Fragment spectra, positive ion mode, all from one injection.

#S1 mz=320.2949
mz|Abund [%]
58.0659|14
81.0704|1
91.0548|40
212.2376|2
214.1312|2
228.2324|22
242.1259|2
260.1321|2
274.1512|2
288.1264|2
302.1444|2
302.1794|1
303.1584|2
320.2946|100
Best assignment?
Likely formula C21H38NO ([M]+, ion C21H38NO+). Likely class: Benzene and substituted derivatives. tR 7.7 min.
Annotated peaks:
58.0659: C3H8N+
91.0548: C7H7+
212.2376: C14H30N+
228.2324: C14H30NO+ loss of C7H8
320.2946: C21H38NO+ (precursor)
Chance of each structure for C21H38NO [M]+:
benzyl-(12-hydroxydodecyl)-dimethylazanium, C[N+](C)(CCCCCCCCCCCCO)Cc1ccccc1, p=0.27
benzyl-(2-hydroxydodecyl)-dimethylazanium, CCCCCCCCCCC(O)C[N+](C)(C)Cc1ccccc1, p=0.04
something else, p=0.69

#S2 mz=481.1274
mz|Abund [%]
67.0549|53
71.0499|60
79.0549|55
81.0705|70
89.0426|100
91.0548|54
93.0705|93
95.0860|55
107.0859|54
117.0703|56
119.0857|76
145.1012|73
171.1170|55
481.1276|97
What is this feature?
Ranked ion formulas (unconfirmed): C21H25N2O9S+ (100% of fragment height). By mass alone: 171.1170 C13H15+, 145.1012 C11H13+, 119.0857 C9H11+, 117.0703 C9H9+, 107.0859 C8H11+, 95.0860 C7H11+, 93.0705 C7H9+, 91.0548 C7H7+, 81.0705 C6H9+, 79.0549 C6H7+, 71.0499 C4H7O+, 67.0549 C5H7+. tR 8.3 min.

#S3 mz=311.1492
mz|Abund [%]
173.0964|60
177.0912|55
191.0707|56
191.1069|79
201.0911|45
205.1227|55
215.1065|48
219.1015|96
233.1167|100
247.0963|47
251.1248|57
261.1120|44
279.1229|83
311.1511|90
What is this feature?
Likely formula C16H22O6 ([M+H]+, ion C16H23O6+). tR 7.3 min.
Annotated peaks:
173.0964: C12H13O+
177.0912: C11H13O2+
191.0707: C11H11O3+
191.1069: C12H15O2+
201.0911: C13H13O2+
205.1227: C13H17O2+
215.1065: C14H15O2+ loss of C2H8O4
219.1015: C13H15O3+ loss of C3H8O3
279.1229: C15H19O5+ loss of CH4O
311.1511: C16H23O6+ (precursor)

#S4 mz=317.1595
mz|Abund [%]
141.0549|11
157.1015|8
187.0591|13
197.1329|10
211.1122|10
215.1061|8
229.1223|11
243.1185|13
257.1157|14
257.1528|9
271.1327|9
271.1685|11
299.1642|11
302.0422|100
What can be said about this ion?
Composition C15H25O7+; not identified further. A better scan would help confirm this. tR 7.6 min.

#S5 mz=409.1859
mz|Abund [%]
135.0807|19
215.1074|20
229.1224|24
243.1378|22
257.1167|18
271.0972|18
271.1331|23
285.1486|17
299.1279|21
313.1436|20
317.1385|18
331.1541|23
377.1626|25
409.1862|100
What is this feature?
Likely formula C21H28O8 ([M+H]+, ion C21H29O8+). tR 7.6 min.
Annotated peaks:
135.0807: C9H11O+
215.1074: C14H15O2+
229.1224: C15H17O2+
271.1331: C17H19O3+
285.1486: C18H21O3+
299.1279: C18H19O4+
313.1436: C19H21O4+ loss of C2H8O4
317.1385: C18H21O5+ loss of C3H8O3
409.1862: C21H29O8+ (precursor)

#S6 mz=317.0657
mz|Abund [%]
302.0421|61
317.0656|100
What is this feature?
Composition C16H13O7+; not identified further. tR 6.6 min.

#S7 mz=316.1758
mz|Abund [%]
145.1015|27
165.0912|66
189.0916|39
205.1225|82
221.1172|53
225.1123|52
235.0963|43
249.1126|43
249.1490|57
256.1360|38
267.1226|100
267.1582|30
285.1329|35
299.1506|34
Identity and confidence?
Likely formula C15H22O6 ([M+NH4]+, ion C15H26NO6+). tR 8.4 min.
Annotated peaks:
145.1015: C11H13+
165.0912: C10H13O2+
189.0916: C12H13O2+
205.1225: C13H17O2+
221.1172: C13H17O3+ loss of C2H9NO3
225.1123: C12H17O4+ loss of C3H9NO2
249.1126: C14H17O4+ loss of CH9NO2
299.1506: C15H23O6+ loss of NH3

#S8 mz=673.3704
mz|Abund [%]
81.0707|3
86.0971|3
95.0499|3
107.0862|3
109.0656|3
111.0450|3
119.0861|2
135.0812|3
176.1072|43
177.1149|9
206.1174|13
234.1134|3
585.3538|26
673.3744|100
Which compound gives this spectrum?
By mass alone: 135.0812 C9H11O+, 119.0861 C9H11+, 109.0656 C7H9O+, 107.0862 C8H11+, 95.0499 C6H7O+, 86.0971 C5H12N+. tR 6.9 min.

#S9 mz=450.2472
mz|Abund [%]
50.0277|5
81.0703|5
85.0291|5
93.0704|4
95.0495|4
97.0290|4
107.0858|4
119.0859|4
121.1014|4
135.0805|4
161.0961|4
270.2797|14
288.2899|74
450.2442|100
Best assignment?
By mass alone: 135.0805 C9H11O+, 121.1014 C9H13+, 119.0859 C9H11+, 107.0858 C8H11+, 97.0290 C5H5O2+, 95.0495 C6H7O+, 93.0704 C7H9+, 85.0291 C4H5O2+, 81.0703 C6H9+. tR 8.4 min.

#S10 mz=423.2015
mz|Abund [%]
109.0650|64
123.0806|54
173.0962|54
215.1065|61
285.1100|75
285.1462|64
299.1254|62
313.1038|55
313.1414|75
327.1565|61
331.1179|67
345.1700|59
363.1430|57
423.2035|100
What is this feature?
Composition C22H31O8+; not identified further. A better scan would help confirm this. tR 7.4 min.

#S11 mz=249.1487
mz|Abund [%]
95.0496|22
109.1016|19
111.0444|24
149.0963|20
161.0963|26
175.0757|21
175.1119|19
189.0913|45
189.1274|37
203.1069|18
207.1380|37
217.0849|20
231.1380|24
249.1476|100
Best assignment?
Losses from the precursor: H2O to 231.1380, C2H2O to 207.1380, C2H6O to 203.1069, C2H4O2 to 189.1274. By mass alone: 161.0963 C11H13O+, 149.0963 C10H13O+, 111.0444 C6H7O2+, 109.1016 C8H13+, 95.0496 C6H7O+. tR 7.6 min.

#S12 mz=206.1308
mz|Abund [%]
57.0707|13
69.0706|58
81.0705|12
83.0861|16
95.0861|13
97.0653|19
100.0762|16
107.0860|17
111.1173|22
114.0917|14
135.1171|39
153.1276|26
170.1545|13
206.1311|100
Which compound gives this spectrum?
Losses from the precursor: HCl to 170.1545. By mass alone: 170.1545 C10H20NO+, 153.1276 C10H17O+, 135.1171 C10H15+, 114.0917 C6H12NO+, 111.1173 C8H15+, 107.0860 C8H11+, 100.0762 C5H10NO+, 97.0653 C6H9O+, 95.0861 C7H11+, 83.0861 C6H11+, 81.0705 C6H9+, 69.0706 C5H9+. tR 8.4 min.

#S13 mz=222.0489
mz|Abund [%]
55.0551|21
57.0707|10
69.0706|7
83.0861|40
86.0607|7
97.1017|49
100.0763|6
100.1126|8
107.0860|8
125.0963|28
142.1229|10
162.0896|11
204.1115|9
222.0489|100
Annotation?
Best ion formula, uncertain: C8H17BrNO+. tR 6.9 min.
Annotated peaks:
55.0551: C4H7+
57.0707: C4H9+
69.0706: C5H9+
83.0861: C6H11+
86.0607: C4H8NO+
97.1017: C7H13+
100.0763: C5H10NO+
100.1126: C6H14N+
107.0860: C8H11+
142.1229: C8H16NO+ loss of HBr
222.0489: C8H17BrNO+ (precursor)
Chance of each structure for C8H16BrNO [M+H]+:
CCCCCC(Br)CC(N)=O (in silico), p=0.06
8-bromooctanamide, NC(=O)CCCCCCCBr, p=0.04
something else, p=0.90

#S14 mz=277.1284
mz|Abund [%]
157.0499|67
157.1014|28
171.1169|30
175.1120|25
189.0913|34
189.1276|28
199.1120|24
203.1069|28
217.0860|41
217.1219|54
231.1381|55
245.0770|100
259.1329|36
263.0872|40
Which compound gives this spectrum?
Best ion formula, uncertain: C12H21O7+. Much of the strong signal is not assigned to this ion. tR 6.8 min.

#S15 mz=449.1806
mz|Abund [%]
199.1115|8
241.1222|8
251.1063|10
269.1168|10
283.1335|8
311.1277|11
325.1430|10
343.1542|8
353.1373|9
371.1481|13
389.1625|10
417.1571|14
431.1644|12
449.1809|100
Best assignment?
Best ion formula, uncertain: C23H29O9+. tR 6.6 min.
Annotated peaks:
241.1222: C16H17O2+
283.1335: C18H19O3+
343.1542: C20H23O5+
417.1571: C22H25O8+ loss of CH4O
449.1809: C23H29O9+ (precursor)

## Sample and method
Source given for the study: environmental samples
Sample: method: laboratory 7; extract: PPL solid-phase extraction; material: marine dissolved organic matter, PPL extract
Project: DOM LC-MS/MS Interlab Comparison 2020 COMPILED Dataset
